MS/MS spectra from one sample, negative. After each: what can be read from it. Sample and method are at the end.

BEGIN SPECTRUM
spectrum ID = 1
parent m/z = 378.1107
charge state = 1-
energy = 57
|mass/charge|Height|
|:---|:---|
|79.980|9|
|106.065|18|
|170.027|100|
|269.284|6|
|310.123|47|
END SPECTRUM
Likely tolazamide, Cc1ccc(S(=O)(=O)NC(=O)NN2CCCCCC2)cc1 (C14H21N3O3S, [M-H+HCOONa]-). Class: Benzene and substituted derivatives. Another ion of the same compound would help confirm this. Confidence 0.78. Elutes at 0.4 min.
Fragment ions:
106.065 C7H8N-
170.027 C7H8NO2S-
310.123 C14H20N3O3S- loss of CHNaO2

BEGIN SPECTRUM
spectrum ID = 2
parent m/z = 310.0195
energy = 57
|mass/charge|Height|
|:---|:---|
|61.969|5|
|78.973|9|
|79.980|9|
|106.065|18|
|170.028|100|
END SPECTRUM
Candidate ion formulas, none certain: C13H12NO4S2-, score 0.11. The spectrum may be mixed. Elutes at 0.4 min.

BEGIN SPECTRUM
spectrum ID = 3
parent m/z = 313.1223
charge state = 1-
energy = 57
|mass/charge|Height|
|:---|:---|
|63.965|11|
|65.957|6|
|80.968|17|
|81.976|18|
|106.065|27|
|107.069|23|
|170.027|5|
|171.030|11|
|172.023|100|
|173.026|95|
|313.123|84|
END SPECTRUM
Candidate ion formulas, none certain: C14H21N2O4S-, score 0.18. Elutes at 0.4 min.

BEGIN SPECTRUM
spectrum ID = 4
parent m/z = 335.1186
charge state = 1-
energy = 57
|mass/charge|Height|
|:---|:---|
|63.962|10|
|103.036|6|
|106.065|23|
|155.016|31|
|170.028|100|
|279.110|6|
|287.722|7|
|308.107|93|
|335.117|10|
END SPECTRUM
Neutral losses: HCN to 308.107. Candidate ion formulas, none certain: C15H19N4O3S-, score 0.58. If right, neutral C15H20N4O3S, [M-H]-. Under C15H19N4O3S-: peaks explained: 308.107 C14H18N3O3S-, 170.028 C7H8NO2S-, 155.016 C7H7O2S-, 106.065 C7H8N-. Elutes at 0.4 min.

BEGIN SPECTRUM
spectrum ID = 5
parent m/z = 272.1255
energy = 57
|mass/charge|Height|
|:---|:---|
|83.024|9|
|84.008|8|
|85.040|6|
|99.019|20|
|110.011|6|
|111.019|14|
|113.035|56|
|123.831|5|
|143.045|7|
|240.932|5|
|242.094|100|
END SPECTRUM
Composition C11H18N3O5-; not identified further. Another ion of the same compound would help confirm this. Some main peaks are unassigned, so the spectrum may be mixed. The spectrum may be mixed. Elutes at 0.9 min.

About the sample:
MS platform: Thermo Q Exactive HF hybrid Orbitrap
Run details: run type: medium control; medium: Brain Heart Infusion; dose: 20 µM; material: bacterial growth medium; treatment: Tolazamide
Data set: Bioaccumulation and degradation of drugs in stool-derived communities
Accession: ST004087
